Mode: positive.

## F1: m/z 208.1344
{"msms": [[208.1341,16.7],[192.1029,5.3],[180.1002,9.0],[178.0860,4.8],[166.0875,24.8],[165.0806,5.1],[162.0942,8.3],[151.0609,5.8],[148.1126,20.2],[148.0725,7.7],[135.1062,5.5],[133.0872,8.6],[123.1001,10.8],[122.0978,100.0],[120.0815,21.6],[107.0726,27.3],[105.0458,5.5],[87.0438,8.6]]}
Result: Ion formula probably C12H18NO2+. This scan alone may not settle the call. Retention time: 29 s.
Annotated peaks: 208.1341 = C12H18NO2+ precursor; 192.1029 = C11H14NO2+; 166.0875 = C9H12NO2+; 148.1126 = C10H14N+; 122.0978 = C8H12N+; 120.0815 = C8H10N+; 107.0726 = C7H9N+•; 87.0438 = C4H7O2+

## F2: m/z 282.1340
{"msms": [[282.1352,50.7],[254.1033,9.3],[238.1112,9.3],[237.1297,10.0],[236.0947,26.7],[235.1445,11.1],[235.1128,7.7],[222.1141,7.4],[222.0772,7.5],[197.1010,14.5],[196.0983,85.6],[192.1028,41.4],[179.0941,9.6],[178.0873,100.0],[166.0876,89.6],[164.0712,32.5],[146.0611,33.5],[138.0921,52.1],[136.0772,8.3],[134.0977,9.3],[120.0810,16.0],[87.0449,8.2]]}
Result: Tentatively Sanfetrinem, COC1CCCC2C1=C(C(=O)O)N1C(=O)C(C(C)O)C21 (C14H19NO5, [M+H]+). Retention time: 31 s.
Annotated peaks: 282.1352 = C14H20NO5+ precursor; 254.1033 = C12H16NO5+; 222.1141 = C12H16NO3+; 222.0772 = C11H12NO4+; 196.0983 = C10H14NO3+; 192.1028 = C11H14NO2+; 178.0873 = C10H12NO2+; 166.0876 = C9H12NO2+; 164.0712 = C9H10NO2+; 146.0611 = C9H8NO+; 138.0921 = C8H12NO+; 136.0772 = C8H10NO+; 134.0977 = C9H12N+; 120.0810 = C8H10N+; 87.0449 = C4H7O2+
Structure candidates for C14H19NO5 [M+H]+, most likely first: 67% Sanfetrinem, COC1CCCC2C1=C(C(=O)O)N1C(=O)C(C(C)O)C21; 10% COC1CCC2C(=C(C(=O)O)N3C(=O)C(C(C)O)C23)C1; 6% COC12CCCCC1=C(C(=O)O)N1C(=O)C(C(C)O)C12; 17% something else

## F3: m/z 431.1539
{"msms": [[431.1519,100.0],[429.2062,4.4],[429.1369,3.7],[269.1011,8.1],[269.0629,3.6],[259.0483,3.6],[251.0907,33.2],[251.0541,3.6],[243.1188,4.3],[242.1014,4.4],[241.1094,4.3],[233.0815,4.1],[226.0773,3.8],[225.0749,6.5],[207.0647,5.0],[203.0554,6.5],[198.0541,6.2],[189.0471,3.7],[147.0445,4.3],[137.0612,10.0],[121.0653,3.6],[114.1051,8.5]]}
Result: Precursor loses C6H10O5 to 269.1011, C6H12O6 to 251.0907. Retention time: 40 s.

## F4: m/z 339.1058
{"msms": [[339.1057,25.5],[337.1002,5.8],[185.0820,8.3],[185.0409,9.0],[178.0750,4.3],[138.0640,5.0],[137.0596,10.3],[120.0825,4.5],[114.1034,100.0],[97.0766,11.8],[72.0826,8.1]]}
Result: Low-mass fragments fit 97.0766 C5H9N2+. Formula candidates: C12H15N6O6+ (score 0.09, explains 80%). Retention time: 42 s.

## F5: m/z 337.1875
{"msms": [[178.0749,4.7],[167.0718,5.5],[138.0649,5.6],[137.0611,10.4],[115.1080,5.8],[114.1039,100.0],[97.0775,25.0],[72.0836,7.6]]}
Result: Likely formula C16H24N4O4 ([M+H]+, ion C16H25N4O4+). Retention time: 44 s.
Annotated peaks: 167.0718 = C9H11O3+; 114.1039 = C5H12N3+; 97.0775 = C5H9N2+

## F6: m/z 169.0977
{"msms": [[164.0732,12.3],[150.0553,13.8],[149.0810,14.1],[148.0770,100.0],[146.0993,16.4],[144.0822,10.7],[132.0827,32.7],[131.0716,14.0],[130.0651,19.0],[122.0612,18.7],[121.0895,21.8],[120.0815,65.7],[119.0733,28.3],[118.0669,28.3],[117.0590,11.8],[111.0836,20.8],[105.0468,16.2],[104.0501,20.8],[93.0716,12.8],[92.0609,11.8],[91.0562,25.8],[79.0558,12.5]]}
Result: Ion formula probably C8H13N2O2+. Much of the strong signal is not assigned to this ion. Retention time: 45 s.

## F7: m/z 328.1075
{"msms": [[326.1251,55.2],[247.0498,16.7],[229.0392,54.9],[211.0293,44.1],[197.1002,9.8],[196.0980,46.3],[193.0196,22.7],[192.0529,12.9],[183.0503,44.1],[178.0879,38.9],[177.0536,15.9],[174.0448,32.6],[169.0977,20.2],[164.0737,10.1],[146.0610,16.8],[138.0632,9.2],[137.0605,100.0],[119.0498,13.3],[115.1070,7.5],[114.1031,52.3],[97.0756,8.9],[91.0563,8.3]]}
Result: Low-mass fragments fit 114.1031 C5H12N3+. Retention time: 46 s.

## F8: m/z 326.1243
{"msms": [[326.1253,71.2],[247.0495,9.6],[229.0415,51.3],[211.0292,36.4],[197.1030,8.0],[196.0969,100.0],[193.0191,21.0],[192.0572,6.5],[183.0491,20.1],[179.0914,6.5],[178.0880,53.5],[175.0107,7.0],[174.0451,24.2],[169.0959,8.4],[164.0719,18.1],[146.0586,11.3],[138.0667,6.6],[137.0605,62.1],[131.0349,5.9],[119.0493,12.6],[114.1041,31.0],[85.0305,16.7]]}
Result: Precursor loses C6H10O5 to 164.0719. Retention time: 47 s.

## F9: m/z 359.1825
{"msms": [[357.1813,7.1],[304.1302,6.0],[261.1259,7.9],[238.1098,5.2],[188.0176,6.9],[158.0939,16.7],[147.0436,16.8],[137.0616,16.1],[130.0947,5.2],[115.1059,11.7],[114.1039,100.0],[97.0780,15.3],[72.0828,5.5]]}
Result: Likely formula C16H26N2O7 ([M+H]+, ion C16H27N2O7+). This scan alone may not settle the call. Retention time: 49 s.
Annotated peaks: 261.1259 = C14H17N2O3+; 238.1098 = C12H16NO4+
Structure candidates for C16H26N2O7 [M+H]+, most likely first: 11% O=Cc1ccc(CO)n1CCCCNCC(=O)C(O)C(O)C(O)CO (in silico); 89% something else

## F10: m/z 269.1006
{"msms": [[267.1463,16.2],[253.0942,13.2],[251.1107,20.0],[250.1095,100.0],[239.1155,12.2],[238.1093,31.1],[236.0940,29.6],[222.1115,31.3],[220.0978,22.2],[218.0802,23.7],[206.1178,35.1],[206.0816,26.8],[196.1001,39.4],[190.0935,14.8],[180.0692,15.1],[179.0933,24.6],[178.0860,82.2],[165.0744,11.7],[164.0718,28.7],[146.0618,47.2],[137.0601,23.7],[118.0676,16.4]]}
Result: Not annotated. Retention time: 50 s.

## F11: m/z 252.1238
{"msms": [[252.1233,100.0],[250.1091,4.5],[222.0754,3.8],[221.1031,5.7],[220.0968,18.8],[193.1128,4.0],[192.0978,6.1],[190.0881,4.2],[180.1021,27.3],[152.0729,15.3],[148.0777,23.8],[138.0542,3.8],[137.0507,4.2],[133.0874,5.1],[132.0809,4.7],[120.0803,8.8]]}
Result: Ion formula probably C13H18NO4+. This ion alone may not settle the call. Retention time: 70 s.

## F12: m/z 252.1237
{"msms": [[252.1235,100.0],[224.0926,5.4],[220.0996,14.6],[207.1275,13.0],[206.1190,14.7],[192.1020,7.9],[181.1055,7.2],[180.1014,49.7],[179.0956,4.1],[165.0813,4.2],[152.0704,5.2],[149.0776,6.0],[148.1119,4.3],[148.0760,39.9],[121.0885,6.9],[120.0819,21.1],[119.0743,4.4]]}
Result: Ion formula probably C13H18NO4+. This spectrum alone may not be enough to confirm it. Retention time: 107 s.
Annotated peaks: 252.1235 = C13H18NO4+ precursor; 224.0926 = C11H14NO4+; 207.1275 = C12H17NO2+•; 206.1190 = C12H16NO2+; 192.1020 = C11H14NO2+; 148.0760 = C9H10NO+; 121.0885 = C8H11N+•; 120.0819 = C8H10N+

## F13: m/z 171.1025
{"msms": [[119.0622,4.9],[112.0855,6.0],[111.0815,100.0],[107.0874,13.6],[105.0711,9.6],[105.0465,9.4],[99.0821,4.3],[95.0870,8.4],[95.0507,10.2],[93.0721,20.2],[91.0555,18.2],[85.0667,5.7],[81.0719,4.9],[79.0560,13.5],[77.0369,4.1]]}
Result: Precursor loses C2H4O2 to 111.0815, CH2O2 + H2O to 107.0874. Formula candidates: C9H15O3+ (score 0.50, explains 30%). Assuming C9H15O3+: peaks explained: 111.0815 C7H11O+, 105.0711 C8H9+, 95.0870 C7H11+, 91.0555 C7H7+. Retention time: 130 s.

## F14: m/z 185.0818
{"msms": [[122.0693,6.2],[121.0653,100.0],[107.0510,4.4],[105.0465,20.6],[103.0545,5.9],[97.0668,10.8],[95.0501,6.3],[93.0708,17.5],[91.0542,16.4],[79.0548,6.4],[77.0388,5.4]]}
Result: Likely formula C9H12O4 ([M+H]+, ion C9H13O4+). Retention time: 137 s.
Annotated peaks: 121.0653 = C8H9O+; 103.0545 = C8H7+; 95.0501 = C6H7O+; 93.0708 = C7H9+; 91.0542 = C7H7+; 79.0548 = C6H7+; 77.0388 = C6H5+

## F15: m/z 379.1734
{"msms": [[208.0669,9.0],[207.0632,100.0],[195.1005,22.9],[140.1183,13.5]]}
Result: Low-mass fragments fit 140.1183 C7H14N3+. Formula candidates: C16H23N6O5+ (score 0.16, explains 83%). Retention time: 142 s.

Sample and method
Source given for the study: food metagenome
Instrument: maXis
Food category: food_source_plant
Method: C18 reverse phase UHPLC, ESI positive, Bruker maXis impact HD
Material: Olives_NFS
Extract: ethanol-water (19:1)
Setting: solid material, frozen
Data set: GFOP - Food - Beverage - Data set 1
